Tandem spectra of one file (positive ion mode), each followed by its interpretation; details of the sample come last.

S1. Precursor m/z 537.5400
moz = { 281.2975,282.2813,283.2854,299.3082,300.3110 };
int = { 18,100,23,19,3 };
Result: Tentatively N-[2-(hexadecanoylamino)ethyl]hexadecanamide, CCCCCCCCCCCCCCCC(=O)NCCNC(=O)CCCCCCCCCCCCCCC or a related isomer (C34H68N2O2, [M+H]+). Class: Fatty Acyls. RT = 11.3 min.
Assigned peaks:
281.2975 C18H37N2+
282.2813 C18H36NO+
299.3082 C18H39N2O+
Possible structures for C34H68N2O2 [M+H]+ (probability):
N-[2-(hexadecanoylamino)ethyl]hexadecanamide, CCCCCCCCCCCCCCCC(=O)NCCNC(=O)CCCCCCCCCCCCCCC (68%)
something else (32%)

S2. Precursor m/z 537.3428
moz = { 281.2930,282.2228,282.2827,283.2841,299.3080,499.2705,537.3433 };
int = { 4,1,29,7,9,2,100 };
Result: Best ion formula, uncertain: C28H50NaO8+. This ion alone may not settle the call. RT = 11.6 min

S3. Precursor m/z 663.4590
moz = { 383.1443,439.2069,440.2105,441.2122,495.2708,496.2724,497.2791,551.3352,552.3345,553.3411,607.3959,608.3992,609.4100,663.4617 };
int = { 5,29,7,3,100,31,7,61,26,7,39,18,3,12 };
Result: C42H64O4P+; most likely C42H63O4P as [M+H]+. No structure assigned. A better scan would help confirm this. RT = 10.9 min.
Assigned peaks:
383.1443 C22H24O4P+
439.2069 C26H32O4P+
495.2708 C30H40O4P+
497.2791 C30H42O4P+
607.3959 C38H56O4P+
663.4617 C42H64O4P+ precursor
Possible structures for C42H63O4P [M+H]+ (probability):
Tris(2,4-di-tert-butylphenyl)phosphate, CC(C)(C)c1ccc(OP(=O)(Oc2ccc(C(C)(C)C)cc2C(C)(C)C)Oc2ccc(C(C)(C)C)cc2C(C)(C)C)c(C(C)(C)C)c1 (25%)
tris(2,6-ditert-butylphenyl) phosphate, CC(C)(C)c1cccc(C(C)(C)C)c1OP(=O)(Oc1c(C(C)(C)C)cccc1C(C)(C)C)Oc1c(C(C)(C)C)cccc1C(C)(C)C (3%)
something else (72%)

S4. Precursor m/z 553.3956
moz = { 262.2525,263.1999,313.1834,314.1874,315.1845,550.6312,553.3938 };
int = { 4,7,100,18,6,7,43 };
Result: C30H58NaO5S+; most likely C30H58O5S as [M+Na]+. No structure assigned. RT = 9.8 min.
Possible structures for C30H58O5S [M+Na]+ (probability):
Didodecyl 3,3'-sulphinylbispropionate, CCCCCCCCCCCCOC(=O)CC[S+]([O-])CCC(=O)OCCCCCCCCCCCC (37%)
something else (63%)

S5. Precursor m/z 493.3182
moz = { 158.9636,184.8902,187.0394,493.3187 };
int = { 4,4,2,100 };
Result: Best ion formula, uncertain: C26H46NaO7+. This ion alone may not settle the call. RT = 10.4 min

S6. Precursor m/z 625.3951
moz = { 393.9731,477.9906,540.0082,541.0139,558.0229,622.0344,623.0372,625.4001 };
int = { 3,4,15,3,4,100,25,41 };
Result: Best ion formula, uncertain: C32H58NaO10+. This ion alone may not settle the call. Much of the strong signal is not assigned to this ion. RT = 11.1 min

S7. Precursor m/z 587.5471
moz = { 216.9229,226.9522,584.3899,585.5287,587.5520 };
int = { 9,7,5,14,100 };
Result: Reads as inorganic or metal-containing ion. A better scan would help confirm this. RT = 11.7 min

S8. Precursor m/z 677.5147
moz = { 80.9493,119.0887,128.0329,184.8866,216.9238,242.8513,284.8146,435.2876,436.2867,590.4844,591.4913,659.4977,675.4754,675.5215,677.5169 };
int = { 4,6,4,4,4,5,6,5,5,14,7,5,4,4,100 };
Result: Best ion formula, uncertain: C44H69O5+. This ion alone may not settle the call. RT = 10.1 min

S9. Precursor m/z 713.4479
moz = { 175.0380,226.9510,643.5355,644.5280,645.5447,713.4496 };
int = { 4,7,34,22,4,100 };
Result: Best ion formula, uncertain: C36H66NaO12+. This ion alone may not settle the call. RT = 11.7 min

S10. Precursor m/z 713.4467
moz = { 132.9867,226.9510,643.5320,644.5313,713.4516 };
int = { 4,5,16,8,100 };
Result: Best ion formula, uncertain: C36H66NaO12+. This ion alone may not settle the call. RT = 11.6 min

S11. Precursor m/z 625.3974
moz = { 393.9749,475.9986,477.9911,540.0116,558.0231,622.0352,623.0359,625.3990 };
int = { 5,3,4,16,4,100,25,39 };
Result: Best ion formula, uncertain: C32H58NaO10+. This ion alone may not settle the call. Much of the strong signal is not assigned to this ion. RT = 11.2 min

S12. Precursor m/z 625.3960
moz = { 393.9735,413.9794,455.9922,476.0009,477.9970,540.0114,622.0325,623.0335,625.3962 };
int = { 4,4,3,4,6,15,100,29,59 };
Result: Best ion formula, uncertain: C32H58NaO10+. This ion alone may not settle the call. Much of the strong signal is not assigned to this ion. RT = 11.7 min

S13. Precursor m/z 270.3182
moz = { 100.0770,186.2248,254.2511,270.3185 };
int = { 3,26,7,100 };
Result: Best ion formula, uncertain: C18H40N+. A better scan would help confirm this. RT = 11.1 min

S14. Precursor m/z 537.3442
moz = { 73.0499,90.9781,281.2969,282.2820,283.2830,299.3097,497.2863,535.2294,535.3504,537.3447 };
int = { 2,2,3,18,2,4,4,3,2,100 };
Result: Best ion formula, uncertain: C28H50NaO8+. This ion alone may not settle the call. RT = 10.3 min

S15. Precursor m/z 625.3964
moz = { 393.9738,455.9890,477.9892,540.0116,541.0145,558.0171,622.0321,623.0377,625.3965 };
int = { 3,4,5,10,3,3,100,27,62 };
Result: Best ion formula, uncertain: C32H58NaO10+. This ion alone may not settle the call. Much of the strong signal is not assigned to this ion. RT = 11.7 min

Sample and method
Species: Homo sapiens
Instrument: maXis
Preparation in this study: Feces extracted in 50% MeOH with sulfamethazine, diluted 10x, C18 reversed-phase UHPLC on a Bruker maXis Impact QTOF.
Sample metadata: extract: 50% methanol; treatment: with buffer; clinical group: HIV infection with opioid and methamphetamine addiction; material: feces; method: C18 RP-UHPLC, Bruker maXis Impact
Dataset: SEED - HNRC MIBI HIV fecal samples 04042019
Tags: CMI, SEED, HIV, fecal, Human
